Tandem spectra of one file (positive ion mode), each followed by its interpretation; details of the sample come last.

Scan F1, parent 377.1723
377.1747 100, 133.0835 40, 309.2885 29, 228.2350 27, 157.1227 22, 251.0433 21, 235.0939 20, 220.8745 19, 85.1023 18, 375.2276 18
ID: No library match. No formula scored well. Small ions: 85.1023 C6H13+. Observed at 7.2 min.

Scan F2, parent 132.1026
86.0955 100 [C5H12N+], 132.1015 90 [C6H14NO2+ (precursor)], 87.0990 12, 117.9647 9, 111.0155 8, 112.0182 7, 125.9594 7, 115.9614 3
ID: Likely formula C6H13NO2 ([M+H]+, ion C6H14NO2+). This scan alone may not settle the call. Estimated probability 0.89. Observed at 7.2 min.
Candidates for C6H13NO2 [M+H]+, with the chance of each: Leucine, CC(C)CC(N)C(=O)O: 0.23; Isoleucine, CCC(C)C(N)C(=O)O: 0.03; not listed: 0.74

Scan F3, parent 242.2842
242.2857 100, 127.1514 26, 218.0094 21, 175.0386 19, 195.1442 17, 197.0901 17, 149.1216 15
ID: Ion formula probably C16H36N+. Some main peaks are unassigned, so the spectrum may be mixed. Observed at 7.2 min.

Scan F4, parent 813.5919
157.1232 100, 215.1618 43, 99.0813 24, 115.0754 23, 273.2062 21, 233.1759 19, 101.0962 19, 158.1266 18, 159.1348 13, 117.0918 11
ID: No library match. No formula scored well. Small ions: 157.1232 C9H17O2+, 99.0813 C6H11O+. Observed at 7.3 min.

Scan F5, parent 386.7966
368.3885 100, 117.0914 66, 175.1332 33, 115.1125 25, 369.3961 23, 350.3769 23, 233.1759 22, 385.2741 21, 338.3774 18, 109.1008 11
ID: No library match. No formula scored well. Observed at 7.7 min.

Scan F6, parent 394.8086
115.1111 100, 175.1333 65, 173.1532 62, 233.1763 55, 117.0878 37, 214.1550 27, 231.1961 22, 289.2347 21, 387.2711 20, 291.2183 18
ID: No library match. No formula scored well. Observed at 7.7 min.

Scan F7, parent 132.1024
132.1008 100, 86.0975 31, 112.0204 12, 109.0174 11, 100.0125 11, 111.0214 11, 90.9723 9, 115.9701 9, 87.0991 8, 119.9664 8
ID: Likely formula C6H13NO2 ([M+H]+, ion C6H14NO2+). Observed at 7.8 min.

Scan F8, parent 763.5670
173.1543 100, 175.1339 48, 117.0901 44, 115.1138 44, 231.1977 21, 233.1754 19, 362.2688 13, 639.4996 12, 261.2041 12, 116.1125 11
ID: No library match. No formula scored well. Observed at 8.1 min.

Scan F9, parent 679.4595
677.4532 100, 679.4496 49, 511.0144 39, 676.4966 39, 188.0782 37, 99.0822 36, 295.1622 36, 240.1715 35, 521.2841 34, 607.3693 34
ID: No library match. No formula scored well. Observed at 8.1 min.

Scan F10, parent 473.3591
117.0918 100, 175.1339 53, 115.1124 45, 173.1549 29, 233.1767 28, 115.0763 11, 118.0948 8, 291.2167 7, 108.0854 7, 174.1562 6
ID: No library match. No formula scored well. Small ions: 173.1549 C10H21O2+, 115.0763 C6H11O2+. Observed at 8.2 min.

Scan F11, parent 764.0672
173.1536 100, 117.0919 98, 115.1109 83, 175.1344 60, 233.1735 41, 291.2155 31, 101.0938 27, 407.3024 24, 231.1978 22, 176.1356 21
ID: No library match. No formula scored well. Small ions: 117.0919 C6H13O2+. Observed at 8.3 min.

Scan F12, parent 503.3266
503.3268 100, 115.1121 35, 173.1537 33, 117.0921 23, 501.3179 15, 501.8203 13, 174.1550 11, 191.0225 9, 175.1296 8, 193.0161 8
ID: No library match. No formula scored well. Small ions: 117.0921 C6H13O2+. Observed at 8.3 min.

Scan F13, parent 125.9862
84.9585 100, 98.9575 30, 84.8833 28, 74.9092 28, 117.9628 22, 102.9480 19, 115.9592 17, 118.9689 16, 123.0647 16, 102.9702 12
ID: Likely inorganic or metal-containing ion. This scan alone may not settle the call. Estimated probability 0.73. Observed at 10.0 min.

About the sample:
Organism: Homo sapiens
Instrument: maXis
Study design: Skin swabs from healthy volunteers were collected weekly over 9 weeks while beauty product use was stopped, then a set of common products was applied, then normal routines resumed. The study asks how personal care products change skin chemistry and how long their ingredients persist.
Time: week 6
Clinical group: healthy
Material: skin swab, Armpit
Treatment: common beauty products applied
Method: C18 positive ESI, maXis Q-TOF
Dataset: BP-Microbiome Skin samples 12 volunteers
